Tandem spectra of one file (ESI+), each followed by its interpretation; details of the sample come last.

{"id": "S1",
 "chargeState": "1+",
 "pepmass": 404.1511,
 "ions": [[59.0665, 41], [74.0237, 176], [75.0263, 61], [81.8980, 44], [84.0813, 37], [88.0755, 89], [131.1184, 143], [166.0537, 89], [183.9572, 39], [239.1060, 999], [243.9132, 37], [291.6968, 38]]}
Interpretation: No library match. Formula: undetermined. tR 9.7 min. Energy setting: 50.

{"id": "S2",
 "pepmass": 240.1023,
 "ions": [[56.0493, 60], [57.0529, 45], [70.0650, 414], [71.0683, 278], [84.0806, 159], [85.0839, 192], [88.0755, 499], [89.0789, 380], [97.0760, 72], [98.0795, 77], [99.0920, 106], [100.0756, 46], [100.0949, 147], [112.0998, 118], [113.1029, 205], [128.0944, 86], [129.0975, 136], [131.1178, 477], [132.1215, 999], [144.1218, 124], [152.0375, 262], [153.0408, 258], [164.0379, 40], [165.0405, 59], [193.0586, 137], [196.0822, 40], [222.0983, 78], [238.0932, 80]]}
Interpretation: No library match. Formula: undetermined. The spectrum may be mixed. tR 9.7 min. Energy setting: 50.

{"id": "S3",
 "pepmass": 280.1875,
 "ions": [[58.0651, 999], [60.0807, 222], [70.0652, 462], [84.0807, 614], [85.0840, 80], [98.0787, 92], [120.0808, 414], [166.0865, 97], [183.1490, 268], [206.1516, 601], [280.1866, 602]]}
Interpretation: Reads as multiply charged ion. Another ion of the same compound would help confirm this. (p = 0.90). tR 9.6 min. Energy setting: 50.

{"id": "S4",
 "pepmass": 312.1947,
 "ions": [[62.6365, 123], [64.4674, 131], [74.0964, 999, "C4H12N+"], [91.1246, 135], [239.1063, 469, "C16H15O2+ (C4H11N lost)"], [286.5580, 130]]}
Interpretation: Tentative composition C20H26NO2+. This scan alone may not settle the call. (p = 0.88). tR 9.6 min. Energy setting: 50.
Chance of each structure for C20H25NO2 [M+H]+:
4-(diethylamino)-2,2-diphenylbutanoic acid, CCN(CC)CCC(C(=O)O)(c1ccccc1)c1ccccc1 0.12
something else 0.88

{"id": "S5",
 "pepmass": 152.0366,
 "ions": [[42.0339, 241, "C2H4N+"], [44.9668, 108], [56.0495, 147, "C3H6N+ (CH4O3S lost)"], [70.0650, 977, "C4H8N+ (H2O3S lost)"], [85.9228, 100], [100.9473, 112], [134.0287, 120], [152.0378, 999, "C4H10NO3S+ (precursor)"]]}
Interpretation: Likely formula C4H9NO3S ([M+H]+, ion C4H10NO3S+). (p = 0.83). tR 9.7 min. Energy setting: 50.

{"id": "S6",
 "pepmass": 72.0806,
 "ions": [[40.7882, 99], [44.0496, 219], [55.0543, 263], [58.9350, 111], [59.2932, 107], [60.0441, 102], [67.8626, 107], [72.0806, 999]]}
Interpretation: Likely formula C4H9N ([M+H]+, ion C4H10N+). tR 9.6 min. Energy setting: 50.

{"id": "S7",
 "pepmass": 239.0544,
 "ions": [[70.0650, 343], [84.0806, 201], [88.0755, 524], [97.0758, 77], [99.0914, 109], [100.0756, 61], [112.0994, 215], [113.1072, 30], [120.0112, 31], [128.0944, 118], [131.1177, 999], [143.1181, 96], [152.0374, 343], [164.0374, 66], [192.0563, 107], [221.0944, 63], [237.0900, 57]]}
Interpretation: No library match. Formula: undetermined. The spectrum may be mixed. tR 9.7 min. Energy setting: 50.

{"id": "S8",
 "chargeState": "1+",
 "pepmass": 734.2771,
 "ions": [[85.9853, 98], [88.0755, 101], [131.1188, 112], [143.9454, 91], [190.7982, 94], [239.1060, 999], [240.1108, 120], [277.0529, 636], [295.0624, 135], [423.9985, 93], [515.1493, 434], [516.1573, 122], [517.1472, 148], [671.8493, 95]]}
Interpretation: Reads as multiply charged ion. Another ion of the same compound would help confirm this. (p = 0.90). tR 9.7 min. Energy setting: 50.

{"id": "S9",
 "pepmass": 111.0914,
 "ions": [[41.1173, 14], [56.1416, 12], [70.0651, 203, "C4H8N+ (C2H3N lost)"], [81.6534, 14], [111.0916, 999, "C6H11N2+ (precursor)"]]}
Interpretation: Ion formula C6H11N2+; adduct and structure open. This scan alone may not settle the call. (p = 0.97). tR 9.6 min. Energy setting: 50.

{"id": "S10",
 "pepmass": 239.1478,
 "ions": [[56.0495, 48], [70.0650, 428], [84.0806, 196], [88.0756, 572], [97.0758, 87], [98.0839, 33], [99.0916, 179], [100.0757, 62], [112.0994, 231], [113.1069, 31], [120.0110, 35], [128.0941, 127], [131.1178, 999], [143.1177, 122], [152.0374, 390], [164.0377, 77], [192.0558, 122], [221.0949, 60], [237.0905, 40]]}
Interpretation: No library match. Formula: undetermined. The spectrum may be mixed. tR 9.6 min. Energy setting: 50.

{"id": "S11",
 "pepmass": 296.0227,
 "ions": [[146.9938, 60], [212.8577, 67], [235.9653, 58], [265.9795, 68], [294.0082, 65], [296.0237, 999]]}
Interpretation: Reads as inorganic or metal-containing ion. (p = 0.65). tR 9.6 min. Energy setting: 50.

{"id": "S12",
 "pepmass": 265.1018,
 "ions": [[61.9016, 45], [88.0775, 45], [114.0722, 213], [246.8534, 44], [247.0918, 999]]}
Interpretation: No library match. Tentative formulas, best first: C11H22O3PS+ (score 0.08, explains 48%). Precursor loses H2O to 247.0918. tR 9.7 min. Energy setting: 50.

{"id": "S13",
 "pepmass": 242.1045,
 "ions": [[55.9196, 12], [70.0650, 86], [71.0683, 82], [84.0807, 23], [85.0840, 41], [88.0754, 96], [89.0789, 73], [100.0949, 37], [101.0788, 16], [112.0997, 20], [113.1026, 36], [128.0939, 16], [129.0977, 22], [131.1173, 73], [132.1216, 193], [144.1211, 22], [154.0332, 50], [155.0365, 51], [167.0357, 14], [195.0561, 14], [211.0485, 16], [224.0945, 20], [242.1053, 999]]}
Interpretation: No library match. Formula: undetermined. Precursor loses H2O to 224.0945. tR 9.7 min. Energy setting: 50.

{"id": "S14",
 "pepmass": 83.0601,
 "ions": [[42.0338, 999, "C2H4N+ (C2H3N lost)"], [53.2850, 36], [73.6087, 38], [83.0603, 164, "C4H7N2+ (precursor)"]]}
Interpretation: Ion formula C4H7N2+; adduct and structure open. This scan alone may not settle the call. (p = 0.96). tR 9.7 min. Energy setting: 50.

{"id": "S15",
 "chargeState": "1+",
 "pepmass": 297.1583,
 "ions": [[59.0603, 999, "C2H7N2+"], [239.1061, 169, "C16H15O2+ (C2H6N2 lost)"]]}
Interpretation: Tentative composition C18H21N2O2+. This scan alone may not settle the call. (p = 0.71). tR 9.6 min. Energy setting: 50.

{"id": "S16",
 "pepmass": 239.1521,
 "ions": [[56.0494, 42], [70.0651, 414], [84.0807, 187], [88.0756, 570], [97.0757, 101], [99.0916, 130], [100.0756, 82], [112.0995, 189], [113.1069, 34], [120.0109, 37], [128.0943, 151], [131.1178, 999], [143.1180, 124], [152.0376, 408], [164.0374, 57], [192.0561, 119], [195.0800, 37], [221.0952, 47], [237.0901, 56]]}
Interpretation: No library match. Formula: undetermined. The spectrum may be mixed. tR 9.7 min. Energy setting: 50.

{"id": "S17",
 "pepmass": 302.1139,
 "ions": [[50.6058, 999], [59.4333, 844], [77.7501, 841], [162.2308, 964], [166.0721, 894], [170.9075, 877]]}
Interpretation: Ion formula C10H21N3NaO4S+; adduct and structure open. Another ion of the same compound would help confirm this. Some main peaks are unassigned, so the spectrum may be mixed. tR 9.6 min. Energy setting: 50.

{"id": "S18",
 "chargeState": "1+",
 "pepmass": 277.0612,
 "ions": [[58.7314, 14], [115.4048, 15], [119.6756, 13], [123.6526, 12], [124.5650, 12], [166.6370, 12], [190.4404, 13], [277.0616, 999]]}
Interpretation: Ion formula C8H18KN2O4S+; adduct and structure open. Another ion of the same compound would help confirm this. tR 9.7 min. Energy setting: 50.

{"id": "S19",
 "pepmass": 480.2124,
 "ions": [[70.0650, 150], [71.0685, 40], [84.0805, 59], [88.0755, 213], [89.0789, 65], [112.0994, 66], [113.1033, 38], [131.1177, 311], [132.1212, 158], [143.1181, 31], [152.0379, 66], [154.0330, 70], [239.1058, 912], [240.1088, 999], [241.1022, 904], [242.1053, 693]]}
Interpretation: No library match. Formula: undetermined. The spectrum may be mixed. tR 9.7 min. Energy setting: 50.

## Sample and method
Organism or sample type: Homo sapiens (uninfected)
Instrument: Thermo Orbitrap Exploris 240
Time: 8 h
Treatment: vehicle (DMSO)
Material: red blood cells
Health: uninfected
This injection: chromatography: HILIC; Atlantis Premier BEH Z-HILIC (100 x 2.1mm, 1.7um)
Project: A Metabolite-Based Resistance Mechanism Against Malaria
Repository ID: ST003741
